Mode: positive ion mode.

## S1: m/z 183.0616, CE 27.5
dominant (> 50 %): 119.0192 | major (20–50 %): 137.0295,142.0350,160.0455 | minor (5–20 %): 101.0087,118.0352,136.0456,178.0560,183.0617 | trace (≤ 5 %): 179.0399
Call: Likely magnesium adduct ion: MgC6H11N2O3+.

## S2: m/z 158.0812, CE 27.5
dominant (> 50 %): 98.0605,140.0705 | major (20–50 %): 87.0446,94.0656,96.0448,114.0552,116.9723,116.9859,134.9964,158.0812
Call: Likely formula C7H11NO3 ([M+H]+, ion C7H12NO3+).
Peaks: 158.0812 = precursor; 140.0705 = C7H10NO2+ loss of H2O; 114.0552 = C5H8NO2+ loss of C2H4O; 98.0605 = C5H8NO+ loss of C2H4O2; 96.0448 = C5H6NO+ loss of C2H6O2; 94.0656 = C6H8N+ loss of CH2O2 + H2O; 87.0446 = C4H7O2+ loss of C3H5NO

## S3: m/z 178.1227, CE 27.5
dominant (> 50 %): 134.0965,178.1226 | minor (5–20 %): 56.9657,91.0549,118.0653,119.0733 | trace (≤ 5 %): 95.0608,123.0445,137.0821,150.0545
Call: Likely formula C11H15NO ([M+H]+, ion C11H16NO+).
Peaks: 178.1226 = precursor; 134.0965 = C9H12N+ loss of C2H4O; 119.0733 = C8H9N+•; 118.0653 = C8H8N+ loss of C3H8O; 91.0549 = C7H7+ loss of C4H9NO

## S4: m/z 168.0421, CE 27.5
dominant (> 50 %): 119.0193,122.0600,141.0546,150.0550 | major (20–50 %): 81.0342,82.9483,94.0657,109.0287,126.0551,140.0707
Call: Low-mass fragments fit 109.0287 C6H5O2+. No formula scored well. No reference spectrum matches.

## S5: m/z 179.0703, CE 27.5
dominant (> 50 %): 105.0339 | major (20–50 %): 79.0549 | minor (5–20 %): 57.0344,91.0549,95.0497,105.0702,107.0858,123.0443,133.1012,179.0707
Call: Likely formula C10H10O3 ([M+H]+, ion C10H11O3+).
Peaks: 179.0707 = precursor; 123.0443 = C7H7O2+ loss of C3H4O; 107.0858 = C8H11+ loss of C2O3; 105.0702 = C8H9+ loss of C2H2O3; 105.0339 = C7H5O+ loss of C3H6O2; 95.0497 = C6H7O+ loss of C4H4O2; 91.0549 = C7H7+ loss of C3H4O3; 79.0549 = C6H7+; 57.0344 = C3H5O+
Structure candidates for C10H10O3 [M+H]+, most likely first: O=C(OCC=CO)c1ccccc1 (in silico) (0.10); Ethyl benzoylformate, CCOC(=O)C(=O)c1ccccc1 (0.10); something else (0.80)

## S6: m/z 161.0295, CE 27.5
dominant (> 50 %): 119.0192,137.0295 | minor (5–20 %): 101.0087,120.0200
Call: Likely magnesium adduct ion: MgC4H9O5+.

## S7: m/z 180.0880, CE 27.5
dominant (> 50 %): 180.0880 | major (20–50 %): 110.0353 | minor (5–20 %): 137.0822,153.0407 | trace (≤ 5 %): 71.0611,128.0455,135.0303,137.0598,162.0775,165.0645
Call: Tentatively CN(C)c1nc2nc[nH]c2c(=O)[nH]1 (C7H9N5O, [M+H]+).
Peaks: 180.0880 = precursor; 162.0775 = C7H8N5+ loss of H2O; 137.0822 = C6H9N4+ loss of HNCO; 135.0303 = C5H3N4O+ loss of C2H7N; 110.0353 = C4H4N3O+ loss of C3H6N2; 71.0611 = C3H7N2+
Structure candidates for C7H9N5O [M+H]+, most likely first: CN(C)c1nc2nc[nH]c2c(=O)[nH]1 (0.63); something else (0.37)

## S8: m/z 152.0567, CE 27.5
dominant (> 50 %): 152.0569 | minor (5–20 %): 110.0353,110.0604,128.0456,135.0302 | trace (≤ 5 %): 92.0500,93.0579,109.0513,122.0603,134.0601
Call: Ion formula C5H6N5O+; adduct and structure open.

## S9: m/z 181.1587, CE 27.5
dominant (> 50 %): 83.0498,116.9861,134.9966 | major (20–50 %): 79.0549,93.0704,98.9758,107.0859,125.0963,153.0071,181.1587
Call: Ion formula C12H21O+; adduct and structure open.
Peaks: 181.1587 = precursor; 125.0963 = C8H13O+ loss of C4H8; 107.0859 = C8H11+ loss of C4H10O; 93.0704 = C7H9+ loss of C5H12O; 83.0498 = C5H7O+ loss of C7H14; 79.0549 = C6H7+

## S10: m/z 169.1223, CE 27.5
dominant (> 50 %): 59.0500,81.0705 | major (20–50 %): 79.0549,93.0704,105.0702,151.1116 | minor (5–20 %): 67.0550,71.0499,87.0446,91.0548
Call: Likely formula C10H16O2 ([M+H]+, ion C10H17O2+).
Peaks: 151.1116 = C10H15O+ loss of H2O; 105.0702 = C8H9+ loss of C2H8O2; 93.0704 = C7H9+ loss of C3H8O2; 91.0548 = C7H7+ loss of C3H10O2; 87.0446 = C4H7O2+ loss of C6H10; 81.0705 = C6H9+ loss of C4H8O2; 79.0549 = C6H7+ loss of C4H10O2; 71.0499 = C4H7O+ loss of C6H10O; 67.0550 = C5H7+; 59.0500 = C3H7O+

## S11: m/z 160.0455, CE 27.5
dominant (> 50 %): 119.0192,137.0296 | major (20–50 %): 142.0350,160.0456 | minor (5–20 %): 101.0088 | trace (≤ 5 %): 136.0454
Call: Likely magnesium adduct ion: MgC4H10NO4+.

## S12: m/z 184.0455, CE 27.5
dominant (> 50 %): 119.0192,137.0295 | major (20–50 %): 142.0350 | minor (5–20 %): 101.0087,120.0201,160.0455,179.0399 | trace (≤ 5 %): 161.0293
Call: Likely magnesium adduct ion: MgC6H10NO4+.

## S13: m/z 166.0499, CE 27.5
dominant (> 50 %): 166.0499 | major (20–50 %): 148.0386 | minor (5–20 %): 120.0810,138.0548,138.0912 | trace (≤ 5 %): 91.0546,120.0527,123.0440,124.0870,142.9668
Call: Tentative composition C8H8NO3+.
Peaks: 166.0499 = precursor; 148.0386 = C8H6NO2+ loss of H2O; 138.0548 = C7H8NO2+ loss of CO; 123.0440 = C7H7O2+ loss of HNCO; 91.0546 = C7H7+ loss of CHNO3

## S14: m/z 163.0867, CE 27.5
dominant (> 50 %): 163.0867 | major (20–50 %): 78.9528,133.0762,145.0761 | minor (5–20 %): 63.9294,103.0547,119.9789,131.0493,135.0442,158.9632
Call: Likely formula C9H10N2O ([M+H]+, ion C9H11N2O+).

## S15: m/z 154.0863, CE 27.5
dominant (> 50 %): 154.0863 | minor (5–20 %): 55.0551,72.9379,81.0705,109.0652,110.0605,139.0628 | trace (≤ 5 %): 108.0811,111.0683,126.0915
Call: Likely formula C8H11NO2 ([M+H]+, ion C8H12NO2+).
Peaks: 154.0863 = precursor; 139.0628 = C7H9NO2+•; 126.0915 = C7H12NO+ loss of CO; 110.0605 = C6H8NO+ loss of C2H4O; 109.0652 = C7H9O+ loss of CH3NO; 108.0811 = C7H10N+ loss of CH2O2; 81.0705 = C6H9+ loss of C2H3NO2; 55.0551 = C4H7+ loss of C4H5NO2

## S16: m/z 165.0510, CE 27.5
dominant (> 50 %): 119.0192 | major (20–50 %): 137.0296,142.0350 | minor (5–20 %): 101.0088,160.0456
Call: Likely magnesium adduct ion: MgC6H9N2O2+.

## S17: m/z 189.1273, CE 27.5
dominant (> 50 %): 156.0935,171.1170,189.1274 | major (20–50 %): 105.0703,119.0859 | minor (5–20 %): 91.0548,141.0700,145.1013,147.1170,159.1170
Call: Precursor loses H2O to 171.1170, CH2O to 159.1170, C2H2O to 147.1170. Low-mass fragments fit 171.1170 C13H15+, 159.1170 C12H15+, 147.1170 C11H15+, 145.1013 C11H13+, 119.0859 C9H11+, 105.0703 C8H9+, 91.0548 C7H7+. Possible markers: 91.0548 (benzyl or tropylium). No formula scored well. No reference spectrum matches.

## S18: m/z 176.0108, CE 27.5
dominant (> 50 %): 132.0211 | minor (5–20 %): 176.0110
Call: Precursor loses CO2 to 132.0211. Candidate ion formulas, none certain: C6H7ClNO3+, score 0.36. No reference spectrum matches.

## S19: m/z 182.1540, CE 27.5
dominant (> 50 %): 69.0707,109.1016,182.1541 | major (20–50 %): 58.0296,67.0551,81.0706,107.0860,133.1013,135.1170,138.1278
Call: Likely formula C11H19NO ([M+H]+, ion C11H20NO+).
Peaks: 182.1541 = precursor; 138.1278 = C9H16N+ loss of C2H4O; 135.1170 = C10H15+ loss of CH5NO; 133.1013 = C10H13+ loss of CH7NO; 109.1016 = C8H13+ loss of C3H7NO; 107.0860 = C8H11+ loss of C3H9NO; 81.0706 = C6H9+; 69.0707 = C5H9+; 67.0551 = C5H7+; 58.0296 = C2H4NO+

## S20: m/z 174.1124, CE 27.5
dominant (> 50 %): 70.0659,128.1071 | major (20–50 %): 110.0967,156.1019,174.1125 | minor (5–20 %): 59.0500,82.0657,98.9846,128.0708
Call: Likely formula C8H15NO3 ([M+H]+, ion C8H16NO3+).
Peaks: 174.1125 = precursor; 156.1019 = C8H14NO2+ loss of H2O; 128.1071 = C7H14NO+ loss of CH2O2; 128.0708 = C6H10NO2+ loss of C2H6O; 110.0967 = C7H12N+ loss of CH2O2 + H2O; 82.0657 = C5H8N+ loss of C3H8O3; 70.0659 = C4H8N+; 59.0500 = C3H7O+

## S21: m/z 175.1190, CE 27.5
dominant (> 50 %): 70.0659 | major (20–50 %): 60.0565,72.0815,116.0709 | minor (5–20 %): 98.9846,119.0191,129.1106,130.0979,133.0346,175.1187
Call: Likely Arginine, NC(N)=NCCCC(N)C(=O)O (C6H14N4O2, [M+H]+).
Peaks: 175.1187 = precursor; 130.0979 = C5H12N3O+ loss of CH3NO; 116.0709 = C5H10NO2+ loss of CH5N3; 72.0815 = C4H10N+; 70.0659 = C4H8N+
Structure candidates for C6H14N4O2 [M+H]+, most likely first: Arginine, NC(N)=NCCCC(N)C(=O)O (0.82); something else (0.18)

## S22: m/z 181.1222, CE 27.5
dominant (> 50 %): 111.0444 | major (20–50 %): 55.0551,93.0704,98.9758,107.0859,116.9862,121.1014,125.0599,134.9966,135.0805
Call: Likely formula C11H16O2 ([M+H]+, ion C11H17O2+).
Peaks: 135.0805 = C9H11O+ loss of C2H6O; 125.0599 = C7H9O2+ loss of C4H8; 121.1014 = C9H13+ loss of C2H4O2; 111.0444 = C6H7O2+ loss of C5H10; 107.0859 = C8H11+ loss of C3H6O2; 93.0704 = C7H9+ loss of C4H8O2; 55.0551 = C4H7+

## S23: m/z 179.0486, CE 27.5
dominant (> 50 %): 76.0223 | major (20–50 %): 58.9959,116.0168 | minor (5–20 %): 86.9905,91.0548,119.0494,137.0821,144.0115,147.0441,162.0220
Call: [M+H]+ of C5H10N2O3S; probably Cys-gly, NC(CS)C(=O)NCC(=O)O or a near isomer.
Peaks: 162.0220 = C5H8NO3S+ loss of NH3; 144.0115 = C5H6NO2S+ loss of H2O + NH3; 116.0168 = C4H6NOS+ loss of CH5NO2; 86.9905 = C3H3OS+ loss of C2H8N2O2; 76.0223 = C2H6NS+; 58.9959 = C2H3S+
Structure candidates for C5H10N2O3S [M+H]+, most likely first: Cys-gly, NC(CS)C(=O)NCC(=O)O (0.80); something else (0.20)

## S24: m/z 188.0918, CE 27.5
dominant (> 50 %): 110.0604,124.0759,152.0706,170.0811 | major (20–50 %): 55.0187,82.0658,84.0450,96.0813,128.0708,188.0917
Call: Likely formula C8H13NO4 ([M+H]+, ion C8H14NO4+).
Peaks: 188.0917 = precursor; 170.0811 = C8H12NO3+ loss of H2O; 152.0706 = C8H10NO2+ loss of 2 H2O; 128.0708 = C6H10NO2+ loss of C2H4O2; 124.0759 = C7H10NO+ loss of CH2O2 + H2O; 110.0604 = C6H8NO+ loss of C2H6O3; 96.0813 = C6H10N+ loss of C2H4O4; 84.0450 = C4H6NO+; 82.0658 = C5H8N+; 55.0187 = C3H3O+
Structure candidates for C8H13NO4 [M+H]+, most likely first: N=C(CCCC(=O)O)CCC(=O)O (in silico) (0.11); something else (0.89)

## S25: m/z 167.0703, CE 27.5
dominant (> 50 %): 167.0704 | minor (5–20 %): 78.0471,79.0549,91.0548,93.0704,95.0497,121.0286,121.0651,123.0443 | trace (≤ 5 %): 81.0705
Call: Likely formula C9H10O3 ([M+H]+, ion C9H11O3+).
Peaks: 167.0704 = precursor; 123.0443 = C7H7O2+ loss of C2H4O; 121.0651 = C8H9O+ loss of CH2O2; 121.0286 = C7H5O2+ loss of C2H6O; 95.0497 = C6H7O+ loss of C3H4O2; 93.0704 = C7H9+ loss of C2H2O3; 91.0548 = C7H7+ loss of C2H4O3; 81.0705 = C6H9+ loss of C3H2O3; 79.0549 = C6H7+ loss of C3H4O3; 78.0471 = C6H6+•

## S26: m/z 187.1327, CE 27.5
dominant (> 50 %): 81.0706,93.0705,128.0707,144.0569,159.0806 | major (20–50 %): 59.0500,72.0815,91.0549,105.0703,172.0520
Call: Ion formula C10H19O3+; adduct and structure open.

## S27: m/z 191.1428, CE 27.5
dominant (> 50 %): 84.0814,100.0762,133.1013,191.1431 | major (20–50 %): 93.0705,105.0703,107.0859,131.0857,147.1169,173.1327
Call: Precursor loses H2O to 173.1327. Low-mass fragments fit 173.1327 C13H17+, 147.1169 C11H15+, 133.1013 C10H13+, 131.0857 C10H11+, 107.0859 C8H11+, 105.0703 C8H9+. No formula scored well. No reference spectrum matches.

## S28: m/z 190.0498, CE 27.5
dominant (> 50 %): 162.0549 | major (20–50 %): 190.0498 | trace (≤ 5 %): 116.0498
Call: Tentatively Kynurenic acid, O=C(O)c1cc(=O)c2ccccc2[nH]1 (C10H7NO3, [M+H]+).
Peaks: 190.0498 = precursor; 162.0549 = C9H8NO2+ loss of CO; 116.0498 = C8H6N+ loss of C2H2O3
Structure candidates for C10H7NO3 [M+H]+, most likely first: Kynurenic acid, O=C(O)c1cc(=O)c2ccccc2[nH]1 (0.52); 8-hydroxy-2-quinolinecarboxylic acid, O=C(O)c1ccc2cccc(O)c2n1 (0.07); something else (0.41)

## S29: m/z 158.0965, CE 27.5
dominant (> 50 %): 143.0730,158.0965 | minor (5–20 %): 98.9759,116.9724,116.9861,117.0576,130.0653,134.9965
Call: Likely formula C11H11N ([M+H]+, ion C11H12N+).
Peaks: 158.0965 = precursor; 143.0730 = C10H9N+•; 130.0653 = C9H8N+ loss of C2H4

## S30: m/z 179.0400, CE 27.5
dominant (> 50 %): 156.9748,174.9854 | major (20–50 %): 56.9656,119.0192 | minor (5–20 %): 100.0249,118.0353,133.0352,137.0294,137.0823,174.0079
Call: Precursor loses C2H2O to 137.0294, CH2O2 to 133.0352, C2H4O2 to 119.0192. No formula scored well. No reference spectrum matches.

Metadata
Study organism: Albizia julibrissin
Mass spectrometer: Q Exactive
Data set: Reference metabolome of Albizia julibrissin, several tissues, redundant spectra removed
